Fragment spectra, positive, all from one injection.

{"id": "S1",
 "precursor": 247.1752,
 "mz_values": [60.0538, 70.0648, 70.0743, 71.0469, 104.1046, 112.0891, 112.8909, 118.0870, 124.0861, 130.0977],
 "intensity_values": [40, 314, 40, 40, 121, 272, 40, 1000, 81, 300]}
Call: Tentative formulas, best first: C10H23N4O3+ (score 0.23, explains 78%). Small ions: 118.0870 C5H12NO2+, 70.0648 C4H8N+. Possible markers: 70.0648 (proline immonium). RT = 4.4 min

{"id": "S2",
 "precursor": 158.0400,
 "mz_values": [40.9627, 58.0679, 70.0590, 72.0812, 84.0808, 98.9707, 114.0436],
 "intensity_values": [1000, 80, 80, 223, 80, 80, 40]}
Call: No annotation. RT = 4.4 min

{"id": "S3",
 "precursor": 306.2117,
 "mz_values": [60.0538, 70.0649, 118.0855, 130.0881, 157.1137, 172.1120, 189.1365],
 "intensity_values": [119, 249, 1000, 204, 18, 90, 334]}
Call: Small ions: 118.0855 C5H12NO2+, 70.0649 C4H8N+. Possible markers: 70.0649 (proline immonium). RT = 4.3 min

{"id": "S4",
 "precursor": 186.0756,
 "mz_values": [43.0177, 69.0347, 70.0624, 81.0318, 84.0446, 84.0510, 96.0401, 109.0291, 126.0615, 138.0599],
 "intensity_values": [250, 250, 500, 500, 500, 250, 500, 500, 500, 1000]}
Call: Tentative composition C8H12NO4+. Some main peaks are unassigned, so the spectrum may be mixed. RT = 4.3 min

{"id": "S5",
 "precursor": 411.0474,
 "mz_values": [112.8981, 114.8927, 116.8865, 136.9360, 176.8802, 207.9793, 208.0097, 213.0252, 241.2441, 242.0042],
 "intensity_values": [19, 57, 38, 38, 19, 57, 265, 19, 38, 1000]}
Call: Tentative formulas, best first: C16H15N2O9S+ (score 0.19, explains 63%). RT = 4.2 min

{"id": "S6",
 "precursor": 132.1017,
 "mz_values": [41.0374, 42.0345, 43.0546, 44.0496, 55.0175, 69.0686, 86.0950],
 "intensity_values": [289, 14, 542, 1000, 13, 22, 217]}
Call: Tentatively Leucine, CC(C)CC(N)C(=O)O or a related isomer (C6H13NO2, [M+H]+). Likely class: Carboxylic acids and derivatives. (p = 0.63). RT = 4.3 min.
Annotated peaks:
- 41.0374 = C3H5+ loss of C3H9NO2
- 43.0546 = C3H7+ loss of C3H7NO2
- 44.0496 = C2H6N+ loss of C4H8O2
- 86.0950 = C5H12N+ loss of CH2O2
Chance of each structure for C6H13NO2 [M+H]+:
- 0.63 Leucine, CC(C)CC(N)C(=O)O
- 0.13 Isoleucine, CCC(C)C(N)C(=O)O
- 0.24 not listed

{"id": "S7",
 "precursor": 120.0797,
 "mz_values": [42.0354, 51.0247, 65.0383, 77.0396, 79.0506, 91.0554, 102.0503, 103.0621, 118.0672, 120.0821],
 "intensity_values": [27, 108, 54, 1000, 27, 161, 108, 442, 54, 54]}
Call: The ion is C8H10N+. A better scan would help confirm this. (p = 0.98). RT = 4.1 min.
Annotated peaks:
- 65.0383 = C5H5+ loss of C3H5N
- 77.0396 = C6H5+ loss of C2H5N
- 91.0554 = C7H7+ loss of CH3N
- 120.0821 = C8H10N+ precursor

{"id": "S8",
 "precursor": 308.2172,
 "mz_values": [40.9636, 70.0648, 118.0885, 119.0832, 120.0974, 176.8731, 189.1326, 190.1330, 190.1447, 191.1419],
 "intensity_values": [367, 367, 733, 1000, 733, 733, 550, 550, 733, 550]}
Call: Small ions: 70.0648 C4H8N+. Possible markers: 70.0648 (proline immonium). RT = 4.4 min

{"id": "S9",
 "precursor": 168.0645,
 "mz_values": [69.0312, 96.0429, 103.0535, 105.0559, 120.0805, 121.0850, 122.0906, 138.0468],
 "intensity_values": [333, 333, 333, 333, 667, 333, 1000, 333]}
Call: The ion is C8H10NO3+. A better scan would help confirm this. Some main peaks are unassigned, so the spectrum may be mixed. RT = 4.3 min

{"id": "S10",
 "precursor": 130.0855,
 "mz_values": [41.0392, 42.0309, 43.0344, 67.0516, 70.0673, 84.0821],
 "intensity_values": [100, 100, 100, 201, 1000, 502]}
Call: The ion is C6H12NO2+. A better scan would help confirm this. Some main peaks are unassigned, so the spectrum may be mixed. RT = 4.4 min

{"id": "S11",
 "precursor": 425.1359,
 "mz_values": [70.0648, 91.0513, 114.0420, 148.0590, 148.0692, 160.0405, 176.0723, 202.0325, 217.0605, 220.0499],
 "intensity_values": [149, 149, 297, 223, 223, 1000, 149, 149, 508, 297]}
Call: Tentative composition C19H25N2O7S+. The call may need more than this one scan. (p = 0.76). RT = 4.4 min.
Annotated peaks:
- 70.0648 = C4H8N+
- 91.0513 = C2H7N2O2+
- 148.0590 = C5H10NO4+
- 160.0405 = C9H6NO2+
- 176.0723 = C7H14NO2S+
- 217.0605 = C11H9N2O3+
Chance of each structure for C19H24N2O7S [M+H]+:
- 0.48 Furbucillin, CC(C)CC(OC(=O)c1ccco1)C(=O)NC1C(=O)N2C1SC(C)(C)C2C(=O)O
- 0.52 not listed

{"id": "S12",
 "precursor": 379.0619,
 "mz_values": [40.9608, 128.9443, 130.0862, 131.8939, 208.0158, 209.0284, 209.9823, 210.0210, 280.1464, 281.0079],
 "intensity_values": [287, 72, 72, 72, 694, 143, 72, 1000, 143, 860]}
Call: Tentative formulas, best first: C9H17N4NaO9P+ (score 0.47, explains 68%). RT = 4.2 min

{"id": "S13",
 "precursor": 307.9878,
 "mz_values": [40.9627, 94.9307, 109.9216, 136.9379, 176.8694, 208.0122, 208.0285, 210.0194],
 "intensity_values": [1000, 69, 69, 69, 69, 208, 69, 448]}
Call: Likely inorganic or metal-containing ion. (p = 0.80). RT = 4.2 min

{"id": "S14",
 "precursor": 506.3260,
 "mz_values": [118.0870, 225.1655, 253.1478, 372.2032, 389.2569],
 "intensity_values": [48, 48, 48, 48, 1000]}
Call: Tentative formulas, best first: C25H49NO7P+ (score 0.12, explains 100%). RT = 4.4 min

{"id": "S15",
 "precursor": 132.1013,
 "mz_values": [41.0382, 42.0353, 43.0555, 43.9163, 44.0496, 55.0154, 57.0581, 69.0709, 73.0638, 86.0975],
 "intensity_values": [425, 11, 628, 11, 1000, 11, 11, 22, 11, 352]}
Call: Tentatively Leucine, CC(C)CC(N)C(=O)O or a related isomer (C6H13NO2, [M+H]+). Likely class: Carboxylic acids and derivatives. (p = 0.63). RT = 4.2 min.
Annotated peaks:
- 41.0382 = C3H5+ loss of C3H9NO2
- 43.0555 = C3H7+ loss of C3H7NO2
- 44.0496 = C2H6N+ loss of C4H8O2
- 86.0975 = C5H12N+ loss of CH2O2
Chance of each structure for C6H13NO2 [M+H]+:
- 0.63 Leucine, CC(C)CC(N)C(=O)O
- 0.13 Isoleucine, CCC(C)C(N)C(=O)O
- 0.24 not listed

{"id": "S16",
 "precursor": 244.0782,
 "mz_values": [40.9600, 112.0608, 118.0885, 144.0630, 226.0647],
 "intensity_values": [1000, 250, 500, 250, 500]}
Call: Tentative composition C8H15NNaO6+. A better scan would help confirm this. Some main peaks are unassigned, so the spectrum may be mixed. The spectrum may be mixed. RT = 4.3 min

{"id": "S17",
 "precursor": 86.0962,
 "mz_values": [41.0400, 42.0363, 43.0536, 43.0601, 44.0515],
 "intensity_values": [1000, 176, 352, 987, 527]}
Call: The ion is C5H12N+. May be an in-source fragment. Some main peaks are unassigned, so the spectrum may be mixed. RT = 4.2 min

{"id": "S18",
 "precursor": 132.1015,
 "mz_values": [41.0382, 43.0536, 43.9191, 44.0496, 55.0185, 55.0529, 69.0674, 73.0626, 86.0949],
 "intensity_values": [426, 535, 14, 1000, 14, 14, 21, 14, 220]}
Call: Tentatively Isoleucine, CCC(C)C(N)C(=O)O or a related isomer (C6H13NO2, [M+H]+). Likely class: Carboxylic acids and derivatives. (p = 0.55). RT = 4.2 min.
Annotated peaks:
- 41.0382 = C3H5+ loss of C3H9NO2
- 43.0536 = C3H7+ loss of C3H7NO2
- 44.0496 = C2H6N+ loss of C4H8O2
- 86.0949 = C5H12N+ loss of CH2O2
Chance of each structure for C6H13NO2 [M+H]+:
- 0.55 Isoleucine, CCC(C)C(N)C(=O)O
- 0.16 Leucine, CC(C)CC(N)C(=O)O
- 0.29 not listed

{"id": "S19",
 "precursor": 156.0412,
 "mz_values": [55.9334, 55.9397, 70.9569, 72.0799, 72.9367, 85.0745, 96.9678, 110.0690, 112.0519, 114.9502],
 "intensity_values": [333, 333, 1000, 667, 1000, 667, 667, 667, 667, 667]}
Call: The ion is C5H6N3O3+. A better scan would help confirm this. Some main peaks are unassigned, so the spectrum may be mixed. RT = 4.3 min

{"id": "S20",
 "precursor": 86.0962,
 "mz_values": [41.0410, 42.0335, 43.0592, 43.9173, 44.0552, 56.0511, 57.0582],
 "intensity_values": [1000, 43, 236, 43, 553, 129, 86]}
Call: Tentative composition C5H12N+. Some main peaks are unassigned, so the spectrum may be mixed. RT = 4.3 min

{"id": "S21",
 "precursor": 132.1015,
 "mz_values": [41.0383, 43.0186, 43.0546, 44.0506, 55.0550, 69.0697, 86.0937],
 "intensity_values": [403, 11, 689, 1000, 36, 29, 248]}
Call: Tentatively Leucine, CC(C)CC(N)C(=O)O or a related isomer (C6H13NO2, [M+H]+). Likely class: Carboxylic acids and derivatives. (p = 0.63). RT = 4.3 min.
Annotated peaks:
- 41.0383 = C3H5+ loss of C3H9NO2
- 43.0546 = C3H7+ loss of C3H7NO2
- 44.0506 = C2H6N+ loss of C4H8O2
Chance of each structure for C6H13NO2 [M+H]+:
- 0.63 Leucine, CC(C)CC(N)C(=O)O
- 0.13 Isoleucine, CCC(C)C(N)C(=O)O
- 0.24 not listed

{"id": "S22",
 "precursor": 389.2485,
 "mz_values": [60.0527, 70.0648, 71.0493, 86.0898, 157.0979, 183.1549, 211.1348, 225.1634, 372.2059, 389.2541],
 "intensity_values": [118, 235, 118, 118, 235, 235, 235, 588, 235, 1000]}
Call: Small ions: 70.0648 C4H8N+. Possible markers: 70.0648 (proline immonium). RT = 4.4 min

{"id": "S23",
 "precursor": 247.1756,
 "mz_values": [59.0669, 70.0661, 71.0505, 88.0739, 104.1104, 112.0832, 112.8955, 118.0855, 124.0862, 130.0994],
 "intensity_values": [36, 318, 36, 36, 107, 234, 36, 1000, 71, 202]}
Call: Tentative formulas, best first: C10H23N4O3+ (score 0.43, explains 69%). Small ions: 118.0855 C5H12NO2+, 70.0661 C4H8N+. Possible markers: 70.0661 (proline immonium). RT = 4.4 min

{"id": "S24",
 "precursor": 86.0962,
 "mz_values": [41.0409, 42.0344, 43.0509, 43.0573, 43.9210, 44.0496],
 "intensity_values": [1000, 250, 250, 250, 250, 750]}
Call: The ion is C5H12N+. A better scan would help confirm this. Some main peaks are unassigned, so the spectrum may be mixed. RT = 4.2 min

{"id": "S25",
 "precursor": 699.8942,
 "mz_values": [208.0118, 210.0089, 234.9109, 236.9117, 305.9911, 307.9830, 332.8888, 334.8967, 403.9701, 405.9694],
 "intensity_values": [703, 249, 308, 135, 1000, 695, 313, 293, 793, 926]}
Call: Likely inorganic or metal-containing ion. (p = 0.80). RT = 4.3 min

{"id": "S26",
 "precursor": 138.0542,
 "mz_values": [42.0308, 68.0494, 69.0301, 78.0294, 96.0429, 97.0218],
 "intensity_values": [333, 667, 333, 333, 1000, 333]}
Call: The ion is C7H8NO2+. A better scan would help confirm this. (p = 0.91). RT = 4.3 min.
Annotated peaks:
- 68.0494 = C4H6N+ loss of C3H2O2
- 96.0429 = C5H6NO+ loss of C2H2O

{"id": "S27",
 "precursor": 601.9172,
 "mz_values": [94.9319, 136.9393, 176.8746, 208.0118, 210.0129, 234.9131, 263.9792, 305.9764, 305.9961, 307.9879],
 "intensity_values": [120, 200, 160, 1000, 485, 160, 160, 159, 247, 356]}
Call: Likely inorganic or metal-containing ion. (p = 0.65). RT = 4.3 min

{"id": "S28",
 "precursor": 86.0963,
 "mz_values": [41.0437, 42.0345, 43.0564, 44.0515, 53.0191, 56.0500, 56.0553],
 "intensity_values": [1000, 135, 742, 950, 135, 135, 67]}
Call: C5H12N+; most likely C5H11N as [M+H]+. No structure assigned. Some main peaks are unassigned, so the spectrum may be mixed. RT = 4.3 min

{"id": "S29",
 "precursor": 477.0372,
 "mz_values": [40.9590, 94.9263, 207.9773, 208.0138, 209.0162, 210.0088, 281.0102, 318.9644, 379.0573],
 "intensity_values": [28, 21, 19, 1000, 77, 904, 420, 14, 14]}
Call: Tentative formulas, best first: C12H18N2O16P+ (score 0.09, explains 91%). RT = 4.2 min

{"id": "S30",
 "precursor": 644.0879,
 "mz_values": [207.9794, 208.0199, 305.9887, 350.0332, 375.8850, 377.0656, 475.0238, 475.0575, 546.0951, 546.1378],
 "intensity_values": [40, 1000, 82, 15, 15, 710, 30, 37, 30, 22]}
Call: Tentative formulas, best first: C20H28N3O17P2+ (score 0.74, explains 100%). If right, neutral C20H27N3O17P2, [M+H]+. RT = 4.3 min

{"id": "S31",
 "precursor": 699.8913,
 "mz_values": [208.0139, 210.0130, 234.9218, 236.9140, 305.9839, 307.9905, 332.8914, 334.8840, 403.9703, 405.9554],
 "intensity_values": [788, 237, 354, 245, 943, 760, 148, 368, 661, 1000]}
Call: Likely inorganic or metal-containing ion. (p = 0.65). RT = 4.2 min

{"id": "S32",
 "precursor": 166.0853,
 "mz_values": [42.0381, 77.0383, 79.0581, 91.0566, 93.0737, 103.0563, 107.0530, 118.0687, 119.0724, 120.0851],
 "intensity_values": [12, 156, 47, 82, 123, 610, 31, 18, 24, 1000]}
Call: The ion is C9H12NO2+. This ion alone may not settle the call. Some main peaks are unassigned, so the spectrum may be mixed. RT = 4.2 min

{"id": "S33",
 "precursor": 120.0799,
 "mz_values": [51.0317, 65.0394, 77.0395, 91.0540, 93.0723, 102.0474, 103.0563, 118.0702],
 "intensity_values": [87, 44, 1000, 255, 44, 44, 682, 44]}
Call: The ion is C8H10N+. A better scan would help confirm this. (p = 0.95). RT = 4.2 min.
Annotated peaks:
- 65.0394 = C5H5+ loss of C3H5N
- 77.0395 = C6H5+ loss of C2H5N
- 91.0540 = C7H7+ loss of CH3N

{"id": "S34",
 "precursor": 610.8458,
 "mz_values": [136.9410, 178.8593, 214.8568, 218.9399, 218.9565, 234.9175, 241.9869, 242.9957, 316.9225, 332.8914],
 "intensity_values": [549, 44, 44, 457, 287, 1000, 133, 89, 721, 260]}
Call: Likely inorganic or metal-containing ion. (p = 0.80). RT = 4.2 min

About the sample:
Organism or sample type: Homo sapiens
Mass spectrometer: ABI Sciex 6600 TripleTOF
Strain: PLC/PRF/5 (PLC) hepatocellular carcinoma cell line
Genotype: circLARP2 knockout
Material: Cultured cells
Sample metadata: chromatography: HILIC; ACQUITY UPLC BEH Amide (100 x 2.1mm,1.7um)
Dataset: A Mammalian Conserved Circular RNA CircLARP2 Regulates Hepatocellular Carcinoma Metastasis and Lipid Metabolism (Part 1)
